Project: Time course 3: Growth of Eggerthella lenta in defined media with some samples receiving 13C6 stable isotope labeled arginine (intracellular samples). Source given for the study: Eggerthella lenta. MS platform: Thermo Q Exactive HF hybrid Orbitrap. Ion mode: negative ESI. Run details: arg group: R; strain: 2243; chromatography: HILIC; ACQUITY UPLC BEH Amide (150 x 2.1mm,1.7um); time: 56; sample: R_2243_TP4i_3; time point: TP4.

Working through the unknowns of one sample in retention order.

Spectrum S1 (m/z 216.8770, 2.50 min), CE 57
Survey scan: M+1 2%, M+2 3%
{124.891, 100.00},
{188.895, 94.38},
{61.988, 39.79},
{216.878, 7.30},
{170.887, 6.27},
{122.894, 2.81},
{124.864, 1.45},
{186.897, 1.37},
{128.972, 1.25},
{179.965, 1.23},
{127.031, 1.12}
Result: Reads as inorganic or metal-containing ion.

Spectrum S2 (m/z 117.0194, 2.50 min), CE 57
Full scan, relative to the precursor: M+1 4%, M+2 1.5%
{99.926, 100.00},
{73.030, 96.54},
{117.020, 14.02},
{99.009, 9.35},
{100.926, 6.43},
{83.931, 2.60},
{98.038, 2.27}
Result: Likely Succinic acid, O=C(O)CCC(=O)O (C4H6O4, [M-H]-).

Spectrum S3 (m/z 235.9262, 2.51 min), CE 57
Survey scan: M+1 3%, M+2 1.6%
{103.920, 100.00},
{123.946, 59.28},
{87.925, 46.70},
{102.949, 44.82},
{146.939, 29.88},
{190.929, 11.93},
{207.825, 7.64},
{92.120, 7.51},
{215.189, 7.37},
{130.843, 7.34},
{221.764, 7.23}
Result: Reads as inorganic or metal-containing ion.

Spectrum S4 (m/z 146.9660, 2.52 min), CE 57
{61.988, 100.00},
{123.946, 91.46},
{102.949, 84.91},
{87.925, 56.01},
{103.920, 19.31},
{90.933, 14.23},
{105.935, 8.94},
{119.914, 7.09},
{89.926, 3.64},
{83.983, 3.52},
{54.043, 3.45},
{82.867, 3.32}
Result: Reads as inorganic or metal-containing ion. The spectrum may be mixed.

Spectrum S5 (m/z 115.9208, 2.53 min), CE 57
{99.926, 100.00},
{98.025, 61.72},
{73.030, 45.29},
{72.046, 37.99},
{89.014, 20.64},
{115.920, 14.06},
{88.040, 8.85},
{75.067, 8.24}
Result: Formula: undetermined. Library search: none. The spectrum may be mixed.

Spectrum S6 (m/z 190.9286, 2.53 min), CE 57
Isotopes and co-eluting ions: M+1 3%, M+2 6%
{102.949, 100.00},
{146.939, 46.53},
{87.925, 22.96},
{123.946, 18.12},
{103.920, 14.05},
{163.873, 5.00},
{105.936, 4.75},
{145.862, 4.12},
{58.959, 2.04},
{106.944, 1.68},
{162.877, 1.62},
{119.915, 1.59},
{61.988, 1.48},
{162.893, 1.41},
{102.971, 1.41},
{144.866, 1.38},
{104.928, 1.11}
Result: Reads as inorganic or metal-containing ion.

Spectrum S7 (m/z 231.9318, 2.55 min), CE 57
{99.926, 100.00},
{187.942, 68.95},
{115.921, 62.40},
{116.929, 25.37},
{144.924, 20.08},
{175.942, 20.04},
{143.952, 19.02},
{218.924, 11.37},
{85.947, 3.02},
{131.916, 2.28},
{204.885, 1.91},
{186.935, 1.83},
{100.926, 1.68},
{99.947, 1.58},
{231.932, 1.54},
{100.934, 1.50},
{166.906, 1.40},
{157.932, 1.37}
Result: Reads as inorganic or metal-containing ion.

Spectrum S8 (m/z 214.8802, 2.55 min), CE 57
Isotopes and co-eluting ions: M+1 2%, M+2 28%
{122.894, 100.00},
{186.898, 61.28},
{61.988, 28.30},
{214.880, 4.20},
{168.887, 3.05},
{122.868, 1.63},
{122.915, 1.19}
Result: Reads as inorganic or metal-containing ion.

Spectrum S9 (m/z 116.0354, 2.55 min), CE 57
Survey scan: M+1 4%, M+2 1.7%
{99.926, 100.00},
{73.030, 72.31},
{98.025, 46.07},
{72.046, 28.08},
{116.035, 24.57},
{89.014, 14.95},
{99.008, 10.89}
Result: The ion is C4H6NO3-.
Peak formulas, by exact mass: 116.035: precursor; 99.008: C4H3O3-; 98.025: C4H4NO2-; 73.030: C3H5O2-; 72.046: C3H6NO-

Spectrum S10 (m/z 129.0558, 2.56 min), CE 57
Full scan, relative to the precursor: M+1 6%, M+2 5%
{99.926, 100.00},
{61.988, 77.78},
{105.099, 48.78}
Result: The ion is C6H9O3-. Much of the strong signal is not assigned to this ion.

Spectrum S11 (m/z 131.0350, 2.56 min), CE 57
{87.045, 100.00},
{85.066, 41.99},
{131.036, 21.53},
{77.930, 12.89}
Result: C5H7O4-; most likely C5H8O4 as [M-H]-. No structure assigned. This scan alone may not settle the call. The spectrum may be mixed.
Peak formulas, by exact mass: 131.036: precursor; 87.045: C4H7O2-
Possible structures for C5H8O4 [M-H]- (probability): 2-hydroxy-2-methyl-3-oxobutanoic acid, CC(=O)C(C)(O)C(=O)O 0.06; 5-hydroxy-3-oxopentanoic acid, O=C(O)CC(=O)CCO 0.05; Dimethylmalonic acid, CC(C)(C(=O)O)C(=O)O 0.05; none of these 0.84

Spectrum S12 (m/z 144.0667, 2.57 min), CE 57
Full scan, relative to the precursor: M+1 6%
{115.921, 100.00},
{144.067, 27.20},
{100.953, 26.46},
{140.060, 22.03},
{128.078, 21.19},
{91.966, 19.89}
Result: Tentative composition C6H10NO3-. Much of the strong signal is not assigned to this ion.

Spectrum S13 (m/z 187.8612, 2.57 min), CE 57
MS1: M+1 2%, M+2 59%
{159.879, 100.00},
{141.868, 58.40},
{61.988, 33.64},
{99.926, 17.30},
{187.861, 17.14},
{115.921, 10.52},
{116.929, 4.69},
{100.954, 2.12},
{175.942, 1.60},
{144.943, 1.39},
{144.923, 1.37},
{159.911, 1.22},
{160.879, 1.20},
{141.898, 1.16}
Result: Reads as inorganic or metal-containing ion.

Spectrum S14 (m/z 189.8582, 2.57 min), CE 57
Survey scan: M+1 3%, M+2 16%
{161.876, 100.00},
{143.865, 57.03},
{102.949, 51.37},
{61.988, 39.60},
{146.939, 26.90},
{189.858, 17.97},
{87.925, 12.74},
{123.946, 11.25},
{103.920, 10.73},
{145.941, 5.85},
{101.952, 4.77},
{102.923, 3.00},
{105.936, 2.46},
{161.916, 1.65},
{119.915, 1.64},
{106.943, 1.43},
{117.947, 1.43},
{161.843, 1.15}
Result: Reads as inorganic or metal-containing ion.

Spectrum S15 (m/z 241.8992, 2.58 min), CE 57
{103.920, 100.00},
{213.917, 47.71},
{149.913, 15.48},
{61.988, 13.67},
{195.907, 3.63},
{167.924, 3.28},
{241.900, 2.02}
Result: Reads as inorganic or metal-containing ion.

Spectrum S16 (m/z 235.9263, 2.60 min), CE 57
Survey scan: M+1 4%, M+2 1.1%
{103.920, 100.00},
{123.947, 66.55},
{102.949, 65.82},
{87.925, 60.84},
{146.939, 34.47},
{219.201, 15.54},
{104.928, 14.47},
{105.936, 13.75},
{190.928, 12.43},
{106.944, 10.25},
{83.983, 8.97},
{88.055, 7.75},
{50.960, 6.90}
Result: Reads as inorganic or metal-containing ion.

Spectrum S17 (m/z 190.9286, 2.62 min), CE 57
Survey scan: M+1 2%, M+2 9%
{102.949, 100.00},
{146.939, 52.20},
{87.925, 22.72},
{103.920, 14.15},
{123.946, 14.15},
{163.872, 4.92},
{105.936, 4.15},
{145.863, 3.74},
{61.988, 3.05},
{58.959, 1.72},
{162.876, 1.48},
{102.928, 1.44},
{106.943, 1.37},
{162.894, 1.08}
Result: Reads as inorganic or metal-containing ion.

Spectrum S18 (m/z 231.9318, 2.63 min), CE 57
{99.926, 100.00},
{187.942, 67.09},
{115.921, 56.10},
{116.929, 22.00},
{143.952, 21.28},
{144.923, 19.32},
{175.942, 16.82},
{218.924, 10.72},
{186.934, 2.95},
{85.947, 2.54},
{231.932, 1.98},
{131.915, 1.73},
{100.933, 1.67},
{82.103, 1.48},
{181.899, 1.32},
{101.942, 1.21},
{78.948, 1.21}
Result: Reads as inorganic or metal-containing ion.

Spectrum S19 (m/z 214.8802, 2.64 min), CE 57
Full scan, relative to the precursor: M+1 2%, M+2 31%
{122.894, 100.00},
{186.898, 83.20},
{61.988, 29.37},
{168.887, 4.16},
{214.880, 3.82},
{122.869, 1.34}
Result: Reads as inorganic or metal-containing ion.

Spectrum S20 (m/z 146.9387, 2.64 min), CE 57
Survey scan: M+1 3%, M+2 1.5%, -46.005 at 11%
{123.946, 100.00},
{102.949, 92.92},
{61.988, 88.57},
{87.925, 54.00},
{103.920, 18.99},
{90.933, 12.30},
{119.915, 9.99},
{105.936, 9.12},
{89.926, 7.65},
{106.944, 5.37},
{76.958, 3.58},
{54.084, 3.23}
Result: Reads as inorganic or metal-containing ion.

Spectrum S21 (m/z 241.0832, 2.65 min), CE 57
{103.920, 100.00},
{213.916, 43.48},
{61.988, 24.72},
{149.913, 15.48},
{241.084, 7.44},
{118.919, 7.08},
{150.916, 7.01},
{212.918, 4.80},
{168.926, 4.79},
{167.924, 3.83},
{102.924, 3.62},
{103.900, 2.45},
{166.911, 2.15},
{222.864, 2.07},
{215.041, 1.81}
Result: Reads as inorganic or metal-containing ion. The spectrum may be mixed.

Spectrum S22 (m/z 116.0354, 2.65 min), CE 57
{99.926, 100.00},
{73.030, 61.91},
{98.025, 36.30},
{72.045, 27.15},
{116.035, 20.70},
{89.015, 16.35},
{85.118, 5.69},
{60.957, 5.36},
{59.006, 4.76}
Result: The ion is C4H6NO3-. The spectrum may be mixed.
Peak formulas, by exact mass: 116.035: precursor; 98.025: C4H4NO2-; 73.030: C3H5O2-; 72.045: C3H6NO-

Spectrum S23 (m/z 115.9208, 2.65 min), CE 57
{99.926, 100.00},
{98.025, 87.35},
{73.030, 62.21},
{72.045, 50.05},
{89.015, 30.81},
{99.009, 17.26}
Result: Formula: undetermined. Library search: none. The spectrum may be mixed.

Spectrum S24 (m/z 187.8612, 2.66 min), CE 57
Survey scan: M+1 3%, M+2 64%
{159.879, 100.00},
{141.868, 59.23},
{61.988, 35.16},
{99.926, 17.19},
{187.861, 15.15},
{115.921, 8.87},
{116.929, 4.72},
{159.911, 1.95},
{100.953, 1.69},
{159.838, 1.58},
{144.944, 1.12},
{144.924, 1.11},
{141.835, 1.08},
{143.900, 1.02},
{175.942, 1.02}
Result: Reads as inorganic or metal-containing ion.

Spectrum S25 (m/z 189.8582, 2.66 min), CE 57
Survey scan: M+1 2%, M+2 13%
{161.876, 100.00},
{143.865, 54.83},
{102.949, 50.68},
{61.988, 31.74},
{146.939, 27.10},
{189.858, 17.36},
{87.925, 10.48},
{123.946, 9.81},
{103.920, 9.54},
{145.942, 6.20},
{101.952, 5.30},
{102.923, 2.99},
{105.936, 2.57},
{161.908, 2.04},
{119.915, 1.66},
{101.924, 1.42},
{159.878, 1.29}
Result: Reads as inorganic or metal-containing ion.
